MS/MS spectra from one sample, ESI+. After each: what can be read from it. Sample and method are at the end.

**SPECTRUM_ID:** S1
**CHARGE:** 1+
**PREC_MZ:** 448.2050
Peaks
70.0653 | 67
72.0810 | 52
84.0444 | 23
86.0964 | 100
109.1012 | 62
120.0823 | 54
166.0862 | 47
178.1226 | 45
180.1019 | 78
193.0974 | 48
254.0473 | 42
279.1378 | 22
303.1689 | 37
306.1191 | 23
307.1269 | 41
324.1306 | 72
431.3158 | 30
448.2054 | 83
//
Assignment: Low-mass fragments fit 109.1012 C8H13+, 86.0964 C5H12N+, 84.0444 C4H6NO+, 72.0810 C4H10N+, 70.0653 C4H8N+. Often a marker: 86.0964 (leucine or isoleucine immonium), 84.0444 (glutamate or glutamine fragment), 70.0653 (proline immonium); isomers are possible. RT 153 s.

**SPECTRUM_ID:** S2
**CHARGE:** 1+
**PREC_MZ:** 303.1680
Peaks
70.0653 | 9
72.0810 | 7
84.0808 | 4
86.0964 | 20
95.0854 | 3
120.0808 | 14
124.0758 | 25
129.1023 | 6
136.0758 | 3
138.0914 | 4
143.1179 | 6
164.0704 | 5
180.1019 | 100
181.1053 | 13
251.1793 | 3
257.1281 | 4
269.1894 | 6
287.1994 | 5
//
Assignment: Best ion formula, uncertain: C17H23N2O3+. This scan alone may not settle the call. RT 154 s.
Annotated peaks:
  180.1019 = C10H14NO2+
  164.0704 = C9H10NO2+
  143.1179 = C7H15N2O+
  129.1023 = C6H13N2O+
  124.0758 = C7H10NO+
  120.0808 = C8H10N+
  86.0964 = C5H12N+
  72.0810 = C4H10N+
  70.0653 = C4H8N+

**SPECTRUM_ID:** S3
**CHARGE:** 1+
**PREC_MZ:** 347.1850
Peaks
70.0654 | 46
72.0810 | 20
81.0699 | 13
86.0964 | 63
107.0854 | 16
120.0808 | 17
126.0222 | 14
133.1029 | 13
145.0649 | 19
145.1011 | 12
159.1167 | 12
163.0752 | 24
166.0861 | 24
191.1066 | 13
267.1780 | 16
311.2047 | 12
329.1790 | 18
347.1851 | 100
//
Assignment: Low-mass fragments fit 159.1167 C12H15+, 145.1011 C11H13+, 120.0808 C8H10N+, 107.0854 C8H11+, 86.0964 C5H12N+, 81.0699 C6H9+, 72.0810 C4H10N+, 70.0654 C4H8N+. Often a marker: 120.0808 (phenylalanine immonium), 86.0964 (leucine or isoleucine immonium), 70.0654 (proline immonium); isomers are possible. RT 154 s.

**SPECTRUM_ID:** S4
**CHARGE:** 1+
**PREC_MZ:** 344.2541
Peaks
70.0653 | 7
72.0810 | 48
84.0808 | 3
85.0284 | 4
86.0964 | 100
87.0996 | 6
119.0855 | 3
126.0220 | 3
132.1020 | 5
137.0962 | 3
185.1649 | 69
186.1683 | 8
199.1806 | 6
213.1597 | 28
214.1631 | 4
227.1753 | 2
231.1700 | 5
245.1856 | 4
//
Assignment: Tentatively Val-Leu-Ile, CCC(C)C(NC(=O)C(CC(C)C)NC(=O)C(N)C(C)C)C(=O)O or a related isomer (C17H33N3O4, [M+H]+). Likely class: Polypeptides. RT 154 s.
Possible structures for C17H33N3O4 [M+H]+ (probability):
  Val-Ile-Ile, CCC(C)C(NC(=O)C(NC(=O)C(N)C(C)C)C(C)CC)C(=O)O: 0.06
  Val-Ile-Leu, CCC(C)C(NC(=O)C(N)C(C)C)C(=O)NC(CC(C)C)C(=O)O: 0.04
  Val-Leu-Ile, CCC(C)C(NC(=O)C(CC(C)C)NC(=O)C(N)C(C)C)C(=O)O: 0.03
  something else: 0.87
Annotated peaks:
  231.1700 = C11H23N2O3+
  213.1597 = C11H21N2O2+
  199.1806 = C11H23N2O+
  185.1649 = C10H21N2O+
  132.1020 = C6H14NO2+
  86.0964 = C5H12N+
  72.0810 = C4H10N+
  70.0653 = C4H8N+

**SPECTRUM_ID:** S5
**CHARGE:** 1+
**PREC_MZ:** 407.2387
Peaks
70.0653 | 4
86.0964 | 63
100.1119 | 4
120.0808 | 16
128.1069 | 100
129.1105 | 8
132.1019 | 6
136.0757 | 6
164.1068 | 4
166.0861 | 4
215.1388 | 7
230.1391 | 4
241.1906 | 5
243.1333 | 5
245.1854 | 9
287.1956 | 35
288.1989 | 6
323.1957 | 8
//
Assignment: Tentative formulas, best first: C18H35N2O8+ (89% of fragment height). Low-mass fragments fit 120.0808 C8H10N+, 86.0964 C5H12N+. Often a marker: 120.0808 (phenylalanine immonium), 86.0964 (leucine or isoleucine immonium); isomers are possible. RT 154 s.

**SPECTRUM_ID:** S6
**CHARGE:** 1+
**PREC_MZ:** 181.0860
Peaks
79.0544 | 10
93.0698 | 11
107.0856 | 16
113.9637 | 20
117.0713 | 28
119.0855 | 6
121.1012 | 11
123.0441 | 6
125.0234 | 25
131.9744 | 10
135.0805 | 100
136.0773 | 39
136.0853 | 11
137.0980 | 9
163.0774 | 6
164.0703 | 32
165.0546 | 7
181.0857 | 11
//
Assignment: Ion C10H13O3+, likely [M+H]+ of C10H12O3; structure open. RT 155 s.
Annotated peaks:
  181.0857 = precursor
  165.0546 = C9H9O3+
  135.0805 = C9H11O+
  125.0234 = C6H5O3+
  123.0441 = C7H7O2+
  119.0855 = C9H11+
  107.0856 = C8H11+
  93.0698 = C7H9+
  79.0544 = C6H7+

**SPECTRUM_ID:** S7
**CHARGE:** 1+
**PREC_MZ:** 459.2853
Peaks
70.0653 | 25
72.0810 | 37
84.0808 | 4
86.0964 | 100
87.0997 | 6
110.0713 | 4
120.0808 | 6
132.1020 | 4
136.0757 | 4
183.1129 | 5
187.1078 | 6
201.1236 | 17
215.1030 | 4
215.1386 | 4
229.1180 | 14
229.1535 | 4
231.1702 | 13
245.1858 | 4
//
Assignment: Tentative formulas, best first: C26H39N2O5+ (93% of fragment height). Low-mass fragments fit 120.0808 C8H10N+, 86.0964 C5H12N+, 72.0810 C4H10N+, 70.0653 C4H8N+. Often a marker: 86.0964 (leucine or isoleucine immonium), 70.0653 (proline immonium); isomers are possible. RT 155 s.

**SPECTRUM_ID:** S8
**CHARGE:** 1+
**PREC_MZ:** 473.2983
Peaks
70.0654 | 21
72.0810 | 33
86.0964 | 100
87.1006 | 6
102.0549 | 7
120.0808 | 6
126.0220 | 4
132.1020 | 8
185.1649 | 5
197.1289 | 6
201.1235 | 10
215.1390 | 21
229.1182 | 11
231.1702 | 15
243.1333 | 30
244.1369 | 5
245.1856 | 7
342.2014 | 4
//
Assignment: Ion C22H41N4O7+, likely [M+H]+ of C22H40N4O7; structure open. RT 155 s.
Annotated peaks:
  342.2014 = C16H28N3O5+
  245.1856 = C12H25N2O3+
  243.1333 = C11H19N2O4+
  231.1702 = C11H23N2O3+
  229.1182 = C10H17N2O4+
  215.1390 = C10H19N2O3+
  201.1235 = C9H17N2O3+
  197.1289 = C10H17N2O2+
  185.1649 = C10H21N2O+
  132.1020 = C6H14NO2+
  120.0808 = C8H10N+
  102.0549 = C4H8NO2+
  86.0964 = C5H12N+
  72.0810 = C4H10N+
  70.0654 = C4H8N+

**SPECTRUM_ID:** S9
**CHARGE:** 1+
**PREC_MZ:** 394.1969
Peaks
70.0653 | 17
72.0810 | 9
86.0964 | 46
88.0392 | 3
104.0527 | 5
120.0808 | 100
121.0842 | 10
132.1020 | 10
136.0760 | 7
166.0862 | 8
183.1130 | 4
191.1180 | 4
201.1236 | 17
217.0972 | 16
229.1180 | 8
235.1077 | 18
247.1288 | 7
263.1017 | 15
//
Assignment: Tentatively Leu-Asp-Phe, CC(C)CC(N)C(=O)NC(CC(=O)O)C(=O)NC(Cc1ccccc1)C(=O)O or a related isomer (C19H27N3O6, [M+H]+). RT 155 s.
Annotated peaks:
  263.1017 = C13H15N2O4+
  247.1288 = C10H19N2O5+
  235.1077 = C12H15N2O3+
  229.1180 = C10H17N2O4+
  217.0972 = C12H13N2O2+
  201.1236 = C9H17N2O3+
  183.1130 = C9H15N2O2+
  166.0862 = C9H12NO2+
  136.0760 = C8H10NO+
  132.1020 = C6H14NO2+
  120.0808 = C8H10N+
  86.0964 = C5H12N+
  72.0810 = C4H10N+
  70.0653 = C4H8N+

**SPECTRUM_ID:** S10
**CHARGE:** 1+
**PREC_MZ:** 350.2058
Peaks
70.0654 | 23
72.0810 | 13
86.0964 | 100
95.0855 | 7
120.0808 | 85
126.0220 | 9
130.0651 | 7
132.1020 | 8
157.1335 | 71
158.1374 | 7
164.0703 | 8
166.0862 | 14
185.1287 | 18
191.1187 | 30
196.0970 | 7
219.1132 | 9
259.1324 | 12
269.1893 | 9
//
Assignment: Tentatively Ala-Leu-Phe, CC(C)CC(NC(=O)C(C)N)C(=O)NC(Cc1ccccc1)C(=O)O or a related isomer (C18H27N3O4, [M+H]+). Likely class: Polypeptides. RT 155 s.
Possible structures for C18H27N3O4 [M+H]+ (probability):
  Ala-Leu-Phe, CC(C)CC(NC(=O)C(C)N)C(=O)NC(Cc1ccccc1)C(=O)O: 0.40
  Ala-Ile-Phe, CCC(C)C(NC(=O)C(C)N)C(=O)NC(Cc1ccccc1)C(=O)O: 0.04
  Ala-Phe-Leu, CC(C)CC(NC(=O)C(Cc1ccccc1)NC(=O)C(C)N)C(=O)O: 0.03
  something else: 0.53
Annotated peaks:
  259.1324 = C16H19O3+
  219.1132 = C12H15N2O2+
  196.0970 = C10H14NO3+
  191.1187 = C11H15N2O+
  185.1287 = C9H17N2O2+
  166.0862 = C9H12NO2+
  164.0703 = C9H10NO2+
  157.1335 = C8H17N2O+
  132.1020 = C6H14NO2+
  130.0651 = C9H8N+
  120.0808 = C8H10N+
  95.0855 = C7H11+
  86.0964 = C5H12N+
  72.0810 = C4H10N+
  70.0654 = C4H8N+

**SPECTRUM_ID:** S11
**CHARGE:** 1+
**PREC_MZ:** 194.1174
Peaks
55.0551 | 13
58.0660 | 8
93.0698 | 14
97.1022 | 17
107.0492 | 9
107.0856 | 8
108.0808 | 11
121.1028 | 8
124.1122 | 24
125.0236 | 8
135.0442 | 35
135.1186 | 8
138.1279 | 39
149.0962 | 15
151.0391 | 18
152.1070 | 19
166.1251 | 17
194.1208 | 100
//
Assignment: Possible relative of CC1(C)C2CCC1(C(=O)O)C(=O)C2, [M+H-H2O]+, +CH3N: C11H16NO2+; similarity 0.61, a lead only. Tentative formulas, best first: C11H16NO2+ (70% of fragment height). Top candidate: [M+H]+ of C11H15NO2. Under C11H16NO2+: fragment formulas: 152.1070 C9H14NO+, 149.0962 C10H13O+, 138.1279 C9H16N+, 135.0442 C8H7O2+, 124.1122 C8H14N+, 108.0808 C7H10N+, 107.0856 C8H11+, 107.0492 C7H7O+, 97.1022 C7H13+, 93.0698 C7H9+, 58.0660 C3H8N+, 55.0551 C4H7+. Precursor loses C2H2O to 152.1070, CH3NO to 149.0962, C3H9N to 135.0442. RT 156 s.

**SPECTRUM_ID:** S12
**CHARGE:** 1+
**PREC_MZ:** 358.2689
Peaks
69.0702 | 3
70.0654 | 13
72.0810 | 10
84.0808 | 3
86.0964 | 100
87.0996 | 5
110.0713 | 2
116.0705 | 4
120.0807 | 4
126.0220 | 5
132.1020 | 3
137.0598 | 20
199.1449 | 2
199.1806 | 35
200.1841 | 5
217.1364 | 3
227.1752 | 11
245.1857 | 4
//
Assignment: Ion C18H36N3O4+, likely [M+H]+ of C18H35N3O4; structure open. RT 156 s.
Possible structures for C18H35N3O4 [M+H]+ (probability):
  Leu-leu-leu, CC(C)CC(N)C(=O)NC(CC(C)C)C(=O)NC(CC(C)C)C(=O)O: 0.15
  Ile-Ile-Ile, CCC(C)C(N)C(=O)NC(C(=O)NC(C(=O)O)C(C)CC)C(C)CC: 0.04
  something else: 0.81
Annotated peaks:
  227.1752 = C12H23N2O2+
  199.1806 = C11H23N2O+
  137.0598 = C8H9O2+
  120.0807 = C8H10N+
  116.0705 = C5H10NO2+
  86.0964 = C5H12N+
  72.0810 = C4H10N+
  70.0654 = C4H8N+

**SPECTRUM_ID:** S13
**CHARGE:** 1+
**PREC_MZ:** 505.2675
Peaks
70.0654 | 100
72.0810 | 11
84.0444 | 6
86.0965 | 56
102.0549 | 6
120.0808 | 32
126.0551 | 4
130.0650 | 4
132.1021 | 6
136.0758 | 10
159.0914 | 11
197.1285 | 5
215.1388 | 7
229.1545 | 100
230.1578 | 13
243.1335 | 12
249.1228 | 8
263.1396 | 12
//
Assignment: Best ion formula, uncertain: C25H37N4O7+. RT 156 s.
Annotated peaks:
  263.1396 = C14H19N2O3+
  249.1228 = C13H17N2O3+
  243.1335 = C11H19N2O4+
  229.1545 = C11H21N2O3+
  215.1388 = C10H19N2O3+
  197.1285 = C10H17N2O2+
  159.0914 = C10H11N2+
  136.0758 = C8H10NO+
  132.1021 = C6H14NO2+
  130.0650 = C9H8N+
  126.0551 = C6H8NO2+
  120.0808 = C8H10N+
  102.0549 = C4H8NO2+
  86.0965 = C5H12N+
  84.0444 = C4H6NO+
  72.0810 = C4H10N+
  70.0654 = C4H8N+

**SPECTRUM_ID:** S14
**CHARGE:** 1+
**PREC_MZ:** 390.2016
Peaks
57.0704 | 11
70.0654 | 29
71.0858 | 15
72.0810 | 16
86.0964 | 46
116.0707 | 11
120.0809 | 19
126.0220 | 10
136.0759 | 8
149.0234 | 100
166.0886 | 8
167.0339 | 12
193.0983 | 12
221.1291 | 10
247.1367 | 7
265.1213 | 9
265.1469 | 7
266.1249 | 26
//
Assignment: Best ion formula, uncertain: C20H28N3O5+. This ion alone may not settle the call. RT 156 s.
Annotated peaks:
  266.1249 = C13H18N2O4+•
  265.1213 = C18H17O2+
  221.1291 = C12H17N2O2+
  193.0983 = C10H13N2O2+
  167.0339 = C8H7O4+
  149.0234 = C8H5O3+
  136.0759 = C8H10NO+
  120.0809 = C8H10N+
  116.0707 = C5H10NO2+
  86.0964 = C5H12N+
  72.0810 = C4H10N+
  71.0858 = C5H11+
  70.0654 = C4H8N+
  57.0704 = C4H9+

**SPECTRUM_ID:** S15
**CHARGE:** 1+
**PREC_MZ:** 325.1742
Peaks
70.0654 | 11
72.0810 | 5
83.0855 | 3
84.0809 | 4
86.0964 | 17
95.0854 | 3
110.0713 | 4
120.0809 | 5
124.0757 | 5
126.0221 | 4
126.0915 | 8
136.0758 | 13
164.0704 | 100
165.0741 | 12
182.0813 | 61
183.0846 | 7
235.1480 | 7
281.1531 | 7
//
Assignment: Best ion formula, uncertain: C16H25N2O5+. This ion alone may not settle the call. RT 157 s.
Annotated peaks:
  182.0813 = C9H12NO3+
  164.0704 = C9H10NO2+
  136.0758 = C8H10NO+
  126.0915 = C7H12NO+
  124.0757 = C7H10NO+
  120.0809 = C8H10N+
  86.0964 = C5H12N+
  84.0809 = C5H10N+
  72.0810 = C4H10N+
  70.0654 = C4H8N+

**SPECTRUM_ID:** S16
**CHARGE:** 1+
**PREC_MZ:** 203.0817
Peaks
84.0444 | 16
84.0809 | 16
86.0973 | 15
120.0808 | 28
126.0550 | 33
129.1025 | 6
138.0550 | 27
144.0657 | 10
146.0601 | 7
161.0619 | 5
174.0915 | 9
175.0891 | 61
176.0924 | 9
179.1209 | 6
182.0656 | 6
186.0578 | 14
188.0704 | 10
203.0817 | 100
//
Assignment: Low-mass fragments fit 120.0808 C8H10N+, 84.0444 C4H6NO+. Often a marker: 120.0808 (phenylalanine immonium), 84.0444 (glutamate or glutamine fragment); isomers are possible. RT 157 s.

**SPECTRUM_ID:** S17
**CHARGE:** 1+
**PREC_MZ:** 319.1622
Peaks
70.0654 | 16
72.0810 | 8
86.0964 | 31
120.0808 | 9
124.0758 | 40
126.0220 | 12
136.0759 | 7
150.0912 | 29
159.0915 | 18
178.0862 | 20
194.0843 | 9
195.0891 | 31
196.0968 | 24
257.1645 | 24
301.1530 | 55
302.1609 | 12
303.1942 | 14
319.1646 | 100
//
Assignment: Best ion formula, uncertain: C15H24N2NaO4+. This ion alone may not settle the call. RT 158 s.
Annotated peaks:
  319.1646 = precursor
  302.1609 = C15H23N2NaO3+•
  301.1530 = C15H22N2NaO3+
  196.0968 = C10H14NO3+
  195.0891 = C10H13NO3+•
  178.0862 = C10H12NO2+
  159.0915 = C10H11N2+
  150.0912 = C9H12NO+
  136.0759 = C8H10NO+
  124.0758 = C7H10NO+
  120.0808 = C8H10N+
  86.0964 = C5H12N+
  72.0810 = C4H10N+
  70.0654 = C4H8N+

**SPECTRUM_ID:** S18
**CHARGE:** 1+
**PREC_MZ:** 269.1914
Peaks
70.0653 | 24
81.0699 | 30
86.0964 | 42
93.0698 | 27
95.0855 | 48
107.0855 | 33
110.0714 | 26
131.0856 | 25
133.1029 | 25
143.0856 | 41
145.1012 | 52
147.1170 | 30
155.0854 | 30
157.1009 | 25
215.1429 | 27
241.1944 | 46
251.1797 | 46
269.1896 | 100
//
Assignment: Low-mass fragments fit 157.1009 C12H13+, 155.0854 C12H11+, 147.1170 C11H15+, 145.1012 C11H13+, 143.0856 C11H11+, 131.0856 C10H11+, 107.0855 C8H11+, 95.0855 C7H11+, 93.0698 C7H9+, 81.0699 C6H9+. RT 158 s.

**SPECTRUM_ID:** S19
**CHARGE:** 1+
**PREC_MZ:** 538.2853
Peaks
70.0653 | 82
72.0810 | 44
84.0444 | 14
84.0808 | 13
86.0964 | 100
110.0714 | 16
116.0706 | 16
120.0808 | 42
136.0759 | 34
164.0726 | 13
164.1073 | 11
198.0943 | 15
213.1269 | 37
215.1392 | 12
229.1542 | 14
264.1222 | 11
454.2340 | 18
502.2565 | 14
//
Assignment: Ion C24H44NO12+, likely [2M+NH4]+ of C12H20O6; structure open. This ion alone may not settle the call. RT 159 s.
Annotated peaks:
  264.1222 = C14H18NO4+
  213.1269 = C15H17O+
  164.1073 = C10H14NO+
  136.0759 = C8H10NO+
  120.0808 = C8H10N+
  116.0706 = C5H10NO2+
  86.0964 = C5H12N+
  84.0808 = C5H10N+
  84.0444 = C4H6NO+
  72.0810 = C4H10N+
  70.0653 = C4H8N+

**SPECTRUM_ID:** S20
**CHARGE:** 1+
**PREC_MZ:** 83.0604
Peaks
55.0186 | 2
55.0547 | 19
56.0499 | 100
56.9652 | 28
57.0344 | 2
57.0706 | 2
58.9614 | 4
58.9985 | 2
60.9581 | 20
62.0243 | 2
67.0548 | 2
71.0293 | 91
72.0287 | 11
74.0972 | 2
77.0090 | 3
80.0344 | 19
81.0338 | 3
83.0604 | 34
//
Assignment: Composition C4H7N2+; not identified further. This scan alone may not settle the call. Much of the strong signal is not assigned to this ion. RT 159 s.

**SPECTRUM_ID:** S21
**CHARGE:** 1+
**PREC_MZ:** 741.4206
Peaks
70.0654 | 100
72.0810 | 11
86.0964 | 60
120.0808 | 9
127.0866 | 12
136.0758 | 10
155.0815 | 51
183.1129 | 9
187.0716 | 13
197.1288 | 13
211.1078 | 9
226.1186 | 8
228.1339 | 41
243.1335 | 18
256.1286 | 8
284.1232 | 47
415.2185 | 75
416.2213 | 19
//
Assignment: Low-mass fragments fit 120.0808 C8H10N+, 86.0964 C5H12N+, 72.0810 C4H10N+, 70.0654 C4H8N+. Often a marker: 86.0964 (leucine or isoleucine immonium), 70.0654 (proline immonium); isomers are possible. RT 159 s.

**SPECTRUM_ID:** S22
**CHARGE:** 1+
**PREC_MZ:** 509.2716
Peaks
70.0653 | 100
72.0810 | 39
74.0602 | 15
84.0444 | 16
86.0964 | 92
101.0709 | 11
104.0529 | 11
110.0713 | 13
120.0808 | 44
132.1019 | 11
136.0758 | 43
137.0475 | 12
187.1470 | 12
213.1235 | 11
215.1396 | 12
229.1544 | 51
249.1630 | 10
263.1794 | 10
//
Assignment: Low-mass fragments fit 120.0808 C8H10N+, 101.0709 C4H9N2O+, 86.0964 C5H12N+, 84.0444 C4H6NO+, 74.0602 C3H8NO+, 72.0810 C4H10N+, 70.0653 C4H8N+. Often a marker: 120.0808 (phenylalanine immonium), 86.0964 (leucine or isoleucine immonium), 84.0444 (glutamate or glutamine fragment); isomers are possible. RT 159 s.

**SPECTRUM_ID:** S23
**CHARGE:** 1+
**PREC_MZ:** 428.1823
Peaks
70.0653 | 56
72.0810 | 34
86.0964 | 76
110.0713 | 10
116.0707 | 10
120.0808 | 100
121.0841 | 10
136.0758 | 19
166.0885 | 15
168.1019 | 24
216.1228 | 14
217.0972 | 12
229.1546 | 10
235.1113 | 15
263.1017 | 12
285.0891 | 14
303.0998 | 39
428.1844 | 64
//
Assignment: Best ion formula, uncertain: C22H26N3O6+. This scan alone may not settle the call. RT 160 s.
Annotated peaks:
  428.1844 = precursor
  303.0998 = C20H15O3+
  285.0891 = C20H13O2+
  263.1017 = C13H15N2O4+
  235.1113 = C17H15O+
  217.0972 = C12H13N2O2+
  216.1228 = C10H18NO4+
  168.1019 = C9H14NO2+
  136.0758 = C8H10NO+
  120.0808 = C8H10N+
  116.0707 = C5H10NO2+
  110.0713 = C5H8N3+
  86.0964 = C5H12N+
  72.0810 = C4H10N+
  70.0653 = C4H8N+

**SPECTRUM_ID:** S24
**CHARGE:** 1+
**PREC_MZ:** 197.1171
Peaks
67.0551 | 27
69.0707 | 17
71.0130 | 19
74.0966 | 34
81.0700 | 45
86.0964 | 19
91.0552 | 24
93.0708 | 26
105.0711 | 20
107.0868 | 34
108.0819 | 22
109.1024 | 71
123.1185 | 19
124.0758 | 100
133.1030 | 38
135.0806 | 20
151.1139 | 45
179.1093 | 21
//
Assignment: Low-mass fragments fit 93.0708 C7H9+, 91.0552 C7H7+, 86.0964 C5H12N+, 81.0700 C6H9+, 74.0966 C4H12N+, 71.0130 C3H3O2+, 69.0707 C5H9+, 67.0551 C5H7+. Often a marker: 91.0552 (benzyl or tropylium), 86.0964 (leucine or isoleucine immonium); isomers are possible. RT 160 s.

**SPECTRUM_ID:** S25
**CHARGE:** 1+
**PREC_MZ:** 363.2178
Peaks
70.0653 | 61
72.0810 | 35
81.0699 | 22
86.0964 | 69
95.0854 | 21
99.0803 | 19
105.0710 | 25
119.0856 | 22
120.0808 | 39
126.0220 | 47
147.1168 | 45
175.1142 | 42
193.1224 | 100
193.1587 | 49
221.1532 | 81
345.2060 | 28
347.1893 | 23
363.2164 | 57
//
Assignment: Precursor loses H2O to 345.2060. Low-mass fragments fit 147.1168 C11H15+, 120.0808 C8H10N+, 119.0856 C9H11+, 95.0854 C7H11+, 86.0964 C5H12N+, 81.0699 C6H9+, 72.0810 C4H10N+, 70.0653 C4H8N+. Often a marker: 120.0808 (phenylalanine immonium), 86.0964 (leucine or isoleucine immonium), 70.0653 (proline immonium); isomers are possible. RT 161 s.

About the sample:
Organism or sample type: Mus musculus
Instrument: Q-Exactive
Preparation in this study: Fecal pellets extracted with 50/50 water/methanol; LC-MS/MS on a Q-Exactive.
Latitude and longitude as deposited: 32.84 N, 117.26 W
Medium: high-fat diet
Dose: 8 weeks
Treatment: room air control
Time: collection 6
Genotype: LDLR knockout
Cage: 4
Extract: 50/50 water/methanol
Setting: On counter
Material: feces
Project: Mouse Fecal Metabolites
Repository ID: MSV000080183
